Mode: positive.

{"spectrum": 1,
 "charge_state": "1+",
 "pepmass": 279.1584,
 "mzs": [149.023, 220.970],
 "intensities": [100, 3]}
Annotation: Likely formula C16H22O4 ([M+H]+, ion C16H23O4+). (p = 0.81). Elutes at 14.9 min.
Chance of each structure for C16H22O4 [M+H]+: Octyl hydrogen phthalate, CCCCCCCCOC(=O)c1ccccc1C(=O)O, p=0.25; Diisobutyl phthalate, CC(C)COC(=O)c1ccccc1C(=O)OCC(C)C, p=0.06; Dibutyl phthalate, CCCCOC(=O)c1ccccc1C(=O)OCCCC, p=0.06; not listed, p=0.63
Assigned peaks: 149.023 C8H5O3+ (C8H18O lost)

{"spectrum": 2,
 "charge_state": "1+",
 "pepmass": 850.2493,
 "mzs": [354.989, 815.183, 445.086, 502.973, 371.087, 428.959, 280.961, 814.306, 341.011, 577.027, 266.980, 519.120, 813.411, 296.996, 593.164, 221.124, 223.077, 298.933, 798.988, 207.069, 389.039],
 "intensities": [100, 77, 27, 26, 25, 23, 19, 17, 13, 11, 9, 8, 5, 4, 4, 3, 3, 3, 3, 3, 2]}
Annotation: Reads as siloxane background ion. This scan alone may not settle the call. (p = 0.93). Elutes at 15.5 min.

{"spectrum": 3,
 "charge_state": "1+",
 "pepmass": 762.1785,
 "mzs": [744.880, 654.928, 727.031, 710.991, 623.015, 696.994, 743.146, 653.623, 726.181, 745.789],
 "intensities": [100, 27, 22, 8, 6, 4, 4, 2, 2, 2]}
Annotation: Reads as siloxane background ion. This scan alone may not settle the call. (p = 0.90). Elutes at 14.6 min.

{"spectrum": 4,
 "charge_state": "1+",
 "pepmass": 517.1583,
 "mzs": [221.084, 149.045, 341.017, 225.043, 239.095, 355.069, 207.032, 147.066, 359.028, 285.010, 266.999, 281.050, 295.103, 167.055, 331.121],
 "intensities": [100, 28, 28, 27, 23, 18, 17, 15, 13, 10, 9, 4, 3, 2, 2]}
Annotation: Reads as siloxane background ion. (p = 0.95). Elutes at 15.3 min.

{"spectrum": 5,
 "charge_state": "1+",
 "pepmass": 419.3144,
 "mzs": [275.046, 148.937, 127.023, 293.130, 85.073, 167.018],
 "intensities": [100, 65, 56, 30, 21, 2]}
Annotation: Ion formula probably C26H43O4+. This scan alone may not settle the call. Some main peaks are unassigned, so the spectrum may be mixed. Elutes at 14.6 min.

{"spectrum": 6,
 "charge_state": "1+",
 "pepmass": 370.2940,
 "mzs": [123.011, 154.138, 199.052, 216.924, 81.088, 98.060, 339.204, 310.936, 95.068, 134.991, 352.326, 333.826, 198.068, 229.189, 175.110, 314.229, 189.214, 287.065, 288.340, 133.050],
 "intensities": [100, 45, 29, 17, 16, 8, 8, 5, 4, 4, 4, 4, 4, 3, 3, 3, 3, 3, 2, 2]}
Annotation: Ion formula probably C21H40NO4+. This scan alone may not settle the call. Some main peaks are unassigned, so the spectrum may be mixed. Elutes at 14.8 min.

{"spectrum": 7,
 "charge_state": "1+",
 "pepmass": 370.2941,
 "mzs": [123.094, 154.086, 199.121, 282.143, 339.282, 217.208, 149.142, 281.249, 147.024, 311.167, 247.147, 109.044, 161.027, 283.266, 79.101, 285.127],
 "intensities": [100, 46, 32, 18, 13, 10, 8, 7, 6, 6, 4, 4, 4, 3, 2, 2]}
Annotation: Ion formula probably C21H40NO4+. This scan alone may not settle the call. Elutes at 15.6 min.

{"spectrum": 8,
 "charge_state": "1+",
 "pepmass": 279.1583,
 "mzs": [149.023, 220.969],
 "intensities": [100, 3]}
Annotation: Likely formula C16H22O4 ([M+H]+, ion C16H23O4+). Likely class: Benzene and substituted derivatives. (p = 0.83). Elutes at 14.6 min.
Chance of each structure for C16H22O4 [M+H]+: Octyl hydrogen phthalate, CCCCCCCCOC(=O)c1ccccc1C(=O)O, p=0.25; Dibutyl phthalate, CCCCOC(=O)c1ccccc1C(=O)OCCCC, p=0.07; Diisobutyl phthalate, CC(C)COC(=O)c1ccccc1C(=O)OCC(C)C, p=0.06; not listed, p=0.62
Assigned peaks: 149.023 C8H5O3+ (C8H18O lost)

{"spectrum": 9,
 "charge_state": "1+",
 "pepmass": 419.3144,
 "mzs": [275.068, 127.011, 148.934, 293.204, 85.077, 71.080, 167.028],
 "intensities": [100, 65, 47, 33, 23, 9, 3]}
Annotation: Ion formula probably C26H43O4+. This scan alone may not settle the call. Some main peaks are unassigned, so the spectrum may be mixed. Elutes at 15.4 min.

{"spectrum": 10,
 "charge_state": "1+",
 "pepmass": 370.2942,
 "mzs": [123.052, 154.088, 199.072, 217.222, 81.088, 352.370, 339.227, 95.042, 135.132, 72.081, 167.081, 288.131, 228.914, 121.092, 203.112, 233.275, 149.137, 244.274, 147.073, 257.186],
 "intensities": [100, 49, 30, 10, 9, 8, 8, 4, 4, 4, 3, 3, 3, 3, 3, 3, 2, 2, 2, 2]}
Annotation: Ion formula probably C21H40NO4+. This scan alone may not settle the call. (p = 0.69). Elutes at 15.2 min.

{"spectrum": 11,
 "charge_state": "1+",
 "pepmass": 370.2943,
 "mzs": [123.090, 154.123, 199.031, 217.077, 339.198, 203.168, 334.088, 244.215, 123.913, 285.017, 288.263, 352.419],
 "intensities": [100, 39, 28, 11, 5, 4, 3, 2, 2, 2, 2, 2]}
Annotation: Ion formula probably C21H40NO4+. This scan alone may not settle the call. Some main peaks are unassigned, so the spectrum may be mixed. Elutes at 14.5 min.

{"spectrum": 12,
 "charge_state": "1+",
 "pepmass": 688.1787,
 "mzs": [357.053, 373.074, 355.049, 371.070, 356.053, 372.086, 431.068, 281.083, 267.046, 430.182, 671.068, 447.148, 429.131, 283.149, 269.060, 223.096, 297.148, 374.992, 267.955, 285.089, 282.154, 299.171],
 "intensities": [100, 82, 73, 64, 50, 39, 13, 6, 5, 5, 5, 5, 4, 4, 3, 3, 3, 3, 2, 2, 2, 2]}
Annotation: Reads as siloxane background ion. This scan alone may not settle the call. (p = 0.93). Elutes at 15.7 min.

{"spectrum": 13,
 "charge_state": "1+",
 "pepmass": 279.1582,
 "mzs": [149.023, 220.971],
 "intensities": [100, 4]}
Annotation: Likely formula C16H22O4 ([M+H]+, ion C16H23O4+). Likely class: Benzene and substituted derivatives. (p = 0.84). Elutes at 14.4 min.
Chance of each structure for C16H22O4 [M+H]+: Diisobutyl phthalate, CC(C)COC(=O)c1ccccc1C(=O)OCC(C)C, p=0.22; Octyl hydrogen phthalate, CCCCCCCCOC(=O)c1ccccc1C(=O)O, p=0.07; Dibutyl phthalate, CCCCOC(=O)c1ccccc1C(=O)OCCCC, p=0.07; not listed, p=0.64
Assigned peaks: 149.023 C8H5O3+ (C8H18O lost)

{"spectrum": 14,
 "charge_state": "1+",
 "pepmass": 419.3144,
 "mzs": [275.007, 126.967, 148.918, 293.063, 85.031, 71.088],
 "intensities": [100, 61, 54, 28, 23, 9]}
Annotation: Ion formula C26H43O4+; adduct and structure open. This scan alone may not settle the call. Some main peaks are unassigned, so the spectrum may be mixed. Elutes at 14.8 min.

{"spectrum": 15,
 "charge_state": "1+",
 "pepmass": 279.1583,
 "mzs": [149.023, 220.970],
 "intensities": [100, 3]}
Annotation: Likely formula C16H22O4 ([M+H]+, ion C16H23O4+). Likely class: Benzene and substituted derivatives. (p = 0.81). Elutes at 14.7 min.
Chance of each structure for C16H22O4 [M+H]+: Octyl hydrogen phthalate, CCCCCCCCOC(=O)c1ccccc1C(=O)O, p=0.25; Dibutyl phthalate, CCCCOC(=O)c1ccccc1C(=O)OCCCC, p=0.06; Diisobutyl phthalate, CC(C)COC(=O)c1ccccc1C(=O)OCC(C)C, p=0.05; not listed, p=0.64
Assigned peaks: 149.023 C8H5O3+ (C8H18O lost)

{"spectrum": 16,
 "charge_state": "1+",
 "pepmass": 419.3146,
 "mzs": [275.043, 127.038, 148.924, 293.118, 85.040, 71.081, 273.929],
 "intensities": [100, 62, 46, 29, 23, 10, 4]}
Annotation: Ion formula probably C26H43O4+. This scan alone may not settle the call. Some main peaks are unassigned, so the spectrum may be mixed. Elutes at 15.2 min.

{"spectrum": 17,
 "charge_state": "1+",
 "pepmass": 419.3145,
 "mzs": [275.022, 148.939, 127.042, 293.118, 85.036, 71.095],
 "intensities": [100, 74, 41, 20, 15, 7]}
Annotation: Ion formula C26H43O4+; adduct and structure open. This scan alone may not settle the call. Some main peaks are unassigned, so the spectrum may be mixed. Elutes at 14.3 min.

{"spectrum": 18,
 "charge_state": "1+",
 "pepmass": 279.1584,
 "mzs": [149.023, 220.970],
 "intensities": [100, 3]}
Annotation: Likely formula C16H22O4 ([M+H]+, ion C16H23O4+). Likely class: Benzene and substituted derivatives. (p = 0.96). Elutes at 15.2 min.
Chance of each structure for C16H22O4 [M+H]+: Dibutyl phthalate, CCCCOC(=O)c1ccccc1C(=O)OCCCC, p=0.30; Diisobutyl phthalate, CC(C)COC(=O)c1ccccc1C(=O)OCC(C)C, p=0.11; MEHP, CCCCC(CC)COC(=O)c1ccccc1C(=O)O, p=0.08; Octyl hydrogen phthalate, CCCCCCCCOC(=O)c1ccccc1C(=O)O, p=0.05; not listed, p=0.46
Assigned peaks: 149.023 C8H5O3+ (C8H18O lost)

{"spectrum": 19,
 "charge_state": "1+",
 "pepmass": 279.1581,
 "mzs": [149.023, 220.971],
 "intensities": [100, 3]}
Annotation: Likely formula C16H22O4 ([M+H]+, ion C16H23O4+). Likely class: Benzene and substituted derivatives. (p = 0.80). Elutes at 15.7 min.
Chance of each structure for C16H22O4 [M+H]+: Octyl hydrogen phthalate, CCCCCCCCOC(=O)c1ccccc1C(=O)O, p=0.25; Diisobutyl phthalate, CC(C)COC(=O)c1ccccc1C(=O)OCC(C)C, p=0.06; Dibutyl phthalate, CCCCOC(=O)c1ccccc1C(=O)OCCCC, p=0.06; not listed, p=0.63
Assigned peaks: 149.023 C8H5O3+ (C8H18O lost)

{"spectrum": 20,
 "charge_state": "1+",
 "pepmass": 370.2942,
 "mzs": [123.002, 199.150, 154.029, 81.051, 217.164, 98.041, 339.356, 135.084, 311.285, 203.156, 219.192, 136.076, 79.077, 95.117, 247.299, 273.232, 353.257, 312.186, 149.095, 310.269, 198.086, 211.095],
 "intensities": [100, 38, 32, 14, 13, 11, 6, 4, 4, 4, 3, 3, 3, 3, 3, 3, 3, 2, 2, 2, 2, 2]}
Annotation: Ion formula probably C21H40NO4+. This scan alone may not settle the call. Some main peaks are unassigned, so the spectrum may be mixed. Elutes at 14.3 min.

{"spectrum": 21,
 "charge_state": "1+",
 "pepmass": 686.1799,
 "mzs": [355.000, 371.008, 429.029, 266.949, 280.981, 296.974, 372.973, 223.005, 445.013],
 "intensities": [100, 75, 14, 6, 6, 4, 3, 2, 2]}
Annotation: Reads as siloxane background ion. This scan alone may not settle the call. (p = 0.93). Elutes at 15.7 min.

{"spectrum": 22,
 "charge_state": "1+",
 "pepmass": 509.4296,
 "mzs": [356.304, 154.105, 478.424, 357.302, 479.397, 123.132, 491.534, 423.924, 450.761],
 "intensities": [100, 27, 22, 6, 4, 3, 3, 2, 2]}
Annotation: Tentative formulas, best first: C30H57N2O4+ 0.42. Elutes at 14.4 min.

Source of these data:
Acquired on: LTQ Velos ETD
Study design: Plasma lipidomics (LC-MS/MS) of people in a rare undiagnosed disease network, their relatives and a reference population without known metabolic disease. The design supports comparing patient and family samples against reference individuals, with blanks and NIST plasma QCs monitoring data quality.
Sample: run type: blank; method: LC-MS/MS lipidomics positive mode
Project: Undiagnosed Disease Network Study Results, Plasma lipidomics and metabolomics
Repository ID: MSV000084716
